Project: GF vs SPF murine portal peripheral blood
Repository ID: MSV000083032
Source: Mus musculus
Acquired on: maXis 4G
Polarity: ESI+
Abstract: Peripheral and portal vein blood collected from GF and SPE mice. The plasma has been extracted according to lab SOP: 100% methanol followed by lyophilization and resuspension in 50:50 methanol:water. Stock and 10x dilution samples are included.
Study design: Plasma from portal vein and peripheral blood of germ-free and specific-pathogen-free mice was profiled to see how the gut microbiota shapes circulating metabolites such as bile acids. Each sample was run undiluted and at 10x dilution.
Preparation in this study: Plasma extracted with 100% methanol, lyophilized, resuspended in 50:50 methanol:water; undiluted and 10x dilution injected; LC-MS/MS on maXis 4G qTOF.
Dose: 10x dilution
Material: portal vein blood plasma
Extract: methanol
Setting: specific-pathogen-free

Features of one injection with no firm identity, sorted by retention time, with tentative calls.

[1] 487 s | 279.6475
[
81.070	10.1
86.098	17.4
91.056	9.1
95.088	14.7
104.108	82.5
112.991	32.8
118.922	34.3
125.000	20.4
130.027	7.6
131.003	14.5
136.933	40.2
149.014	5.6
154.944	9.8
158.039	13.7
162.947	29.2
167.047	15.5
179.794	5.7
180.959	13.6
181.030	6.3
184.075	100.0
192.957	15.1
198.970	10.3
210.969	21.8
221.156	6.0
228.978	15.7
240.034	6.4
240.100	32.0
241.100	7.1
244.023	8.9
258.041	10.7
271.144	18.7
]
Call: No annotation.

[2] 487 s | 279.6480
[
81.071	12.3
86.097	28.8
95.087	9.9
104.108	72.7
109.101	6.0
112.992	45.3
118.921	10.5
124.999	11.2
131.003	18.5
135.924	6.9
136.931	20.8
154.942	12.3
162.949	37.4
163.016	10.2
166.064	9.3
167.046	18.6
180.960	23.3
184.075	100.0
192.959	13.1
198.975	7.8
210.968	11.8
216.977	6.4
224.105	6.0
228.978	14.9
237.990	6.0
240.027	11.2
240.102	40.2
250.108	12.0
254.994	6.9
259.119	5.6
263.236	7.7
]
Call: Unassigned.

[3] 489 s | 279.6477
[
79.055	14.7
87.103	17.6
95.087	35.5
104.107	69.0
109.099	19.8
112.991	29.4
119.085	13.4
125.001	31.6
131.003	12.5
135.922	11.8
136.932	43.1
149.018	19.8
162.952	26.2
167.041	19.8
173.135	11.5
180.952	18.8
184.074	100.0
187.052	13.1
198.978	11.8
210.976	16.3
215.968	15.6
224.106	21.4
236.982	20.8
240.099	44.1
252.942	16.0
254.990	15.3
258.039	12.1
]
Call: Unassigned.

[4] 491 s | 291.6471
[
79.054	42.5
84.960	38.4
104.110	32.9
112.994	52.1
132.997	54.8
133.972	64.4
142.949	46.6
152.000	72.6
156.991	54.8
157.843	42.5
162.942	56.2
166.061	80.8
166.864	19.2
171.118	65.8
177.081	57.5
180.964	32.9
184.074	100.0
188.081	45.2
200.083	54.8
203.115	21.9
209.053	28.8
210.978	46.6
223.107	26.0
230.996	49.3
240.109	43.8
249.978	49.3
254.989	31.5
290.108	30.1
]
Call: Not annotated.

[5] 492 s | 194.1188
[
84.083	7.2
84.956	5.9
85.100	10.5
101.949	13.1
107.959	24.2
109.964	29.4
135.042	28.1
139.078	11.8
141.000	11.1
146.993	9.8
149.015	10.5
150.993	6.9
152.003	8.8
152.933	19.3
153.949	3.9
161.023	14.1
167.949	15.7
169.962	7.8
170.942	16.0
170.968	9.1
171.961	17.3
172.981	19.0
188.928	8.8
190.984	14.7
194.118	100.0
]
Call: Best ion formula, uncertain: C11H16NO2+. A better scan would help confirm this. Much of the strong signal is not assigned to this ion.

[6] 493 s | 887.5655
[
105.070	11.9 (C8H9+)
105.111	9.1
109.103	18.7 (C8H13+)
117.068	10.1
123.079	9.9
136.125	9.4
146.985	10.6 (C4H4O4P+)
175.113	9.1 (C12H15O+)
185.080	12.2
190.164	10.1
203.102	10.6
269.221	17.0
341.302	23.3
343.109	13.4
343.227	9.1
377.891	9.6
402.079	9.4
409.670	11.9
459.237	11.4
459.893	9.1
470.111	9.4
497.332	11.6
512.203	10.1 (C21H37O12P+•)
581.808	10.6
592.704	9.1
609.000	9.4
611.608	9.4
613.235	9.4
627.535	100.0 (C41H71O4+)
628.487	12.9
628.535	34.2
694.019	12.7
731.022	9.4
733.101	14.7
770.468	12.2
786.898	14.9
]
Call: Tentatively the lipid PI 38:4 (C47H83O13P, [M+H]+). (p = 0.58)

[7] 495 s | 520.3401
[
86.098	8.2
104.108	26.7 (C5H14NO+)
146.985	18.9 (C4H4O4P+)
150.971	3.6
163.017	4.5 (C5H8O4P+)
184.074	52.4 (C5H15NO4P+)
186.075	4.2
194.992	3.9
248.999	3.8
254.090	3.8
277.079	4.2
314.282	4.3
333.055	3.9
338.262	3.8
370.999	4.2
389.721	4.1
399.155	3.9
405.793	4.1
415.909	4.7
447.172	3.8
459.241	6.1
463.286	4.5 (C23H44O7P+)
472.046	4.1
476.078	4.8
478.933	3.9
492.211	3.8
498.488	14.9
498.995	4.4
502.312	3.8
503.078	3.9
507.495	5.5
507.993	5.7
508.555	4.8
518.183	4.4
518.327	16.0
520.342	100.0 (C26H51NO7P+ precursor)
]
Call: Probably LPC 18:2, C26H50NO7P, as [M+H]+. (p = 0.75)

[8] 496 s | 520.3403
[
86.098	10.0
104.108	32.3 (C5H14NO+)
105.111	9.3
107.017	8.4
114.063	9.8
146.982	15.6
166.067	9.6 (C12H8N+)
184.075	100.0 (C5H15NO4P+)
209.110	7.9
226.800	6.7
233.032	16.5
237.026	7.7
238.960	7.4
240.097	7.9
251.002	8.6
258.983	6.7
271.922	7.4
292.101	6.5
298.855	7.7
319.058	8.1
321.955	9.8
346.908	6.2
348.924	8.9
381.395	11.0
418.884	7.9
440.016	7.4
441.011	6.2
454.972	9.8
455.004	7.9
464.283	6.9
467.974	6.9
498.505	9.1
498.990	7.9
507.504	7.7
518.319	19.6
520.342	79.9 (C26H51NO7P+ precursor)
]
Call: Probably LPC 18:2, C26H50NO7P, as [M+H]+. (p = 0.75)

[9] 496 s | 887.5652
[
97.105	9.6
104.110	9.6
115.960	8.7
119.085	7.6
154.109	7.4
165.165	9.4 (C12H21+)
169.016	7.6
173.023	9.0 (C3H10O6P+)
184.989	7.0
188.080	7.2
197.078	9.6
226.816	7.2
341.304	24.2
348.863	8.1
361.175	9.2
401.168	8.3
421.272	8.3 (C21H42O6P+)
451.443	8.1
466.210	7.6
479.949	7.4
496.574	8.7
516.776	9.2
547.988	8.1
567.107	9.2
618.659	8.3
627.537	100.0 (C41H71O4+)
628.539	22.9
629.538	12.6 (C37H73O7+)
630.985	7.8
644.432	7.6
655.969	7.2
679.014	7.6
746.434	11.4
777.146	7.2
779.839	7.2
802.526	7.2
]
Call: Probably PI 38:4, C47H83O13P, as [M+H]+. (p = 0.75)

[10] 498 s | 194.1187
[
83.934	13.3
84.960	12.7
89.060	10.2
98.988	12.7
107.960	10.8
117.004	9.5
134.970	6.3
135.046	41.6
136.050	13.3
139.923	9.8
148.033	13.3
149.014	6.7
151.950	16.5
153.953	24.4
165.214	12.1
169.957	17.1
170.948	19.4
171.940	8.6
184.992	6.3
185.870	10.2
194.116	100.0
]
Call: Losses from the precursor: C3H9N to 135.046.

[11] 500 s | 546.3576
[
91.055	7.3 (C7H7+)
118.086	7.5
133.100	8.5
184.076	100.0 (C12H10NO+)
185.076	12.5
236.937	5.3
256.992	5.2
258.930	9.8
287.977	6.8
300.939	6.6
342.098	6.6
349.801	5.3
361.249	5.5
367.068	5.2
393.006	7.1
393.123	5.3
420.950	7.1
422.811	6.0
428.670	9.8
433.922	5.3
449.125	8.2
457.193	5.7
459.536	8.0
471.155	7.8
475.216	7.3
481.735	5.9
491.103	5.9
505.237	7.8
512.711	6.8
526.492	8.4
527.006	7.8
527.519	10.0
528.350	8.9 (C28H51NO6P+)
544.330	18.7
544.756	8.0
546.358	11.2 (C28H53NO7P+ precursor)
]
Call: Tentatively the lipid LPC 20:3 (C28H52NO7P, [M+H]+). A better scan would help confirm this. (p = 0.52)

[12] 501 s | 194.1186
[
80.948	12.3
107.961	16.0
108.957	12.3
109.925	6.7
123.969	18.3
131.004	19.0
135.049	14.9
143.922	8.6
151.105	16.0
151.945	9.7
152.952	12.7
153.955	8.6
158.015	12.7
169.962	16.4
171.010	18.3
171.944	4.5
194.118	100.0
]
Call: Best ion formula, uncertain: C11H16NO2+. A better scan would help confirm this. Much of the strong signal is not assigned to this ion.

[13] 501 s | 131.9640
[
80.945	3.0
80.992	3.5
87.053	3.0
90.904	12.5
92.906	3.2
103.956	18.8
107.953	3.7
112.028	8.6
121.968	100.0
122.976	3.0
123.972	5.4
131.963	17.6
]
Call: Reads as inorganic or metal-containing ion. (p = 0.80)

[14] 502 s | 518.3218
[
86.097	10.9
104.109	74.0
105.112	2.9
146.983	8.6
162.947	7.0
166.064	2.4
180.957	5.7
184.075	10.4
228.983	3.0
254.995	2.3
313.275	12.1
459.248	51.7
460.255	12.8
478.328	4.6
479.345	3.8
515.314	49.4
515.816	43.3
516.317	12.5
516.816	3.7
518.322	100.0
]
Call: Composition C24H50NNaO7P+; not identified further. A better scan would help confirm this.

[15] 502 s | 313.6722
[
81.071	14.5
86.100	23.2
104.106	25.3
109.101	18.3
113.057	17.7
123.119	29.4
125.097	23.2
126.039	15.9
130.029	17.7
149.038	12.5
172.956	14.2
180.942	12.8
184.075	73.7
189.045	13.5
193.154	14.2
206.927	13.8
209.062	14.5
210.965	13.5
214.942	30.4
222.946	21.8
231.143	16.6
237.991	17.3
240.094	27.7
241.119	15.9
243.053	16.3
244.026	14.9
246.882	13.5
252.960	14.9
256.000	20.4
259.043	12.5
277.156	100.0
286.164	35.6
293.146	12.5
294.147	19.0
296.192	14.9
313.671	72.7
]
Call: No confident match or formula.
